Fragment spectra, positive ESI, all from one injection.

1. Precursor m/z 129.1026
129.1026/100 C6H13N2O+ (precursor) | 113.0601/14 | 112.0760/13 C6H10NO+ loss of NH3 | 111.0447/15 | 110.0604/12
101.0596/10 | 100.0762/13 C5H10NO+ loss of CH3N | 97.0076/30 | 88.9528/25 | 87.9938/14
86.0604/12 C4H8NO+ loss of C2H5N | 84.0810/46 C5H10N+ loss of CH3NO | 84.0447/23 C4H6NO+ loss of C2H7N | 83.0859/23 | 83.0495/14 C5H7O+ loss of CH6N2
82.0654/9 C5H8N+ loss of CH5NO | 78.9974/20 | 72.0812/98 C4H10N+ loss of C2H3NO | 71.0494/16 C4H7O+ loss of C2H6N2 | 70.0655/31 C4H8N+ loss of C2H5NO
69.0703/17 C5H9+ loss of CH4N2O | 59.0497/41 C3H7O+ loss of C3H6N2 | 57.0341/7 C3H5O+ loss of C3H8N2 | 55.0547/17 C4H7+ loss of C2H6N2O
Annotation: Likely formula C6H12N2O ([M+H]+, ion C6H13N2O+). RT = 0.6 min

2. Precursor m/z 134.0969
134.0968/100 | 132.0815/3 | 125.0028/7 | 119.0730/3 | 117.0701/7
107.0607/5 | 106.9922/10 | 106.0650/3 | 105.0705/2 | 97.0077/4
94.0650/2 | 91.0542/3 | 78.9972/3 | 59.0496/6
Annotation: Ion formula C9H12N+; adduct and structure open. RT = 0.7 min

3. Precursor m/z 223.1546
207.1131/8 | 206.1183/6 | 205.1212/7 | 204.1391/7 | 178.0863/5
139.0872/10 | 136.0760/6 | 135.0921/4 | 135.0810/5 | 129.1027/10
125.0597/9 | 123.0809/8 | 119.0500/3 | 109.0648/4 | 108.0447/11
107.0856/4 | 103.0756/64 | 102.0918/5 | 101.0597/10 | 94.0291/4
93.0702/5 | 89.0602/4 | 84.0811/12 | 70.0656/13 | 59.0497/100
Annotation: Small ions: 139.0872 C7H11N2O+, 136.0760 C8H10NO+, 129.1027 C6H13N2O+, 108.0447 C6H6NO+, 103.0756 C5H11O2+, 102.0918 C5H12NO+, 84.0811 C5H10N+, 70.0656 C4H8N+, 59.0497 C3H7O+. RT = 2.4 min

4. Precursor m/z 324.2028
292.3182/5 | 254.1501/8 | 250.9829/6 | 197.1294/8 | 183.8837/6
169.1341/42 | 139.0757/8 C8H11O2+ | 131.0708/82 C6H11O3+ | 129.1026/7 | 127.0872/8
125.0602/17 C7H9O2+ | 123.0808/23 | 115.0870/35 | 115.0758/8 C6H11O2+ | 113.0603/31 C6H9O2+
111.0809/12 C7H11O+ | 101.0601/57 C5H9O2+ | 99.0805/15 C6H11O+ | 99.0442/64 C5H7O2+ | 97.0650/100 C6H9O+
95.0861/27 C7H11+ | 95.0491/6 C6H7O+ | 89.0602/5 C4H9O2+ | 86.0965/11 | 85.0653/10 C5H9O+
83.0494/12 C5H7O+ | 79.0545/10 C6H7+ | 74.0602/5 | 73.0652/10 C4H9O+ | 72.0813/15
71.0497/16 C4H7O+ | 70.0656/76 | 67.0546/7 C5H7+ | 59.0497/35 C3H7O+ | 57.0341/11 C3H5O+
55.0548/19 C4H7+
Annotation: Ion formula C14H30NO7+; adduct and structure open. A better scan would help confirm this. RT = 2.5 min

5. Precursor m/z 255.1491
255.1498/100 C16H19N2O+ (precursor) | 237.1124/3 | 227.1540/3 C15H19N2+ loss of CO | 219.1022/8 | 209.1174/4
201.0920/8 | 195.1031/3 | 191.1071/17 | 187.0952/2 | 186.0920/30 C12H12NO+ loss of C4H7N
179.1072/2 | 179.0714/2 | 177.0914/9 | 173.0965/4 C12H13O+ loss of C4H6N2 | 167.1070/6
161.0599/4 | 159.0804/4 C11H11O+ loss of C5H8N2 | 154.1230/4 | 151.0758/5 | 149.0966/4 C10H13O+
149.0596/4 | 139.1124/8 C9H15O+ | 139.0760/3 | 137.0966/10 C9H13O+ | 137.0601/3
135.0810/3 C9H11O+ | 123.0812/9 | 121.1019/3 C9H13+ | 111.0445/12 | 109.0654/6 C7H9O+
99.0443/4 | 97.0651/4 C6H9O+ | 95.0857/2 C7H11+ | 86.0965/4 C5H12N+ | 72.0812/4 C4H10N+
70.0656/9 C4H8N+
Annotation: Best ion formula, uncertain: C16H19N2O+. RT = 2.5 min

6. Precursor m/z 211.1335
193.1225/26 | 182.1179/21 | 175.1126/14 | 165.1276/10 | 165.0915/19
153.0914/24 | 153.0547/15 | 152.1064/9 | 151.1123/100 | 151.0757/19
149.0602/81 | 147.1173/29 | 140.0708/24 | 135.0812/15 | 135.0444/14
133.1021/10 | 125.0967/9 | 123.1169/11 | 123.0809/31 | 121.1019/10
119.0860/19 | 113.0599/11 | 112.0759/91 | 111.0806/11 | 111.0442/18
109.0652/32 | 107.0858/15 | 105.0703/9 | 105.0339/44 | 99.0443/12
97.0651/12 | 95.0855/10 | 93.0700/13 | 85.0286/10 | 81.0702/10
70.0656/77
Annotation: Losses from the precursor: H2O to 193.1225, C2H6O to 165.0915, C2H4O2 to 151.1123, CH2O2 + H2O to 147.1173. Small ions: 165.1276 C11H17O+, 153.0547 C8H9O3+, 151.1123 C10H15O+, 147.1173 C11H15+, 140.0708 C7H10NO2+, 135.0812 C9H11O+, 133.1021 C10H13+, 125.0967 C8H13O+, 123.1169 C9H15+, 121.1019 C9H13+, 119.0860 C9H11+, 113.0599 C6H9O2+, 111.0806 C7H11O+, 111.0442 C6H7O2+, 109.0652 C7H9O+, 107.0858 C8H11+, 105.0703 C8H9+, 99.0443 C5H7O2+, 97.0651 C6H9O+, 95.0855 C7H11+, 93.0700 C7H9+, 85.0286 C4H5O2+, 81.0702 C6H9+. RT = 2.6 min

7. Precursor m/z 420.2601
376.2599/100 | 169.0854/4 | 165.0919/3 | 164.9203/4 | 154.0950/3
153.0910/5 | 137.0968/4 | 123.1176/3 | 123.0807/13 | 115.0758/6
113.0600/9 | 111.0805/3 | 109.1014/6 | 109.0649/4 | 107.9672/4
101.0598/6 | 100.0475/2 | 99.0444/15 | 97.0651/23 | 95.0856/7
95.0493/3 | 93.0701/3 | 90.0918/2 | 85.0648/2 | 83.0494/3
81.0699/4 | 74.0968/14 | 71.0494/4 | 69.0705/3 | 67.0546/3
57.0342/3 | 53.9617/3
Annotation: Best ion formula, uncertain: C20H38NO8+. Much of the strong signal is not assigned to this ion. RT = 5.0 min

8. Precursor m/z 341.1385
341.1385/100 C20H21O5+ (precursor) | 326.1129/2 | 323.1284/6 C20H19O4+ loss of H2O | 313.1435/12 C19H21O4+ loss of CO | 308.1029/1
300.1234/15 | 299.0901/2 | 298.0846/5 C17H14O5+• | 295.1302/1 | 281.0807/2 C17H13O4+ loss of C3H8O
279.0687/1 | 209.0786/2 | 184.2108/1 | 154.0652/1 | 127.0346/1
123.0805/1 | 109.1013/1 C8H13+ | 107.9673/1 | 99.0442/1 C5H7O2+ | 97.0646/1 C6H9O+
95.0859/1 C7H11+ | 84.9852/1 | 84.0984/1 | 53.9095/1
Annotation: Likely formula C20H20O5 ([M+H]+, ion C20H21O5+). RT = 5.2 min

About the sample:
Organism: Homo sapiens
Mass spectrometer: Q Exactive
Preparation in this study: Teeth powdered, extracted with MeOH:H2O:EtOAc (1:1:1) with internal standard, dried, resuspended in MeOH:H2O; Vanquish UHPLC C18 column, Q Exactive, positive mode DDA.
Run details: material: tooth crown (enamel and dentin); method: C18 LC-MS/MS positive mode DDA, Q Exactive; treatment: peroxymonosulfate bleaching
Project: phase 3 300 human teeth samples
Repository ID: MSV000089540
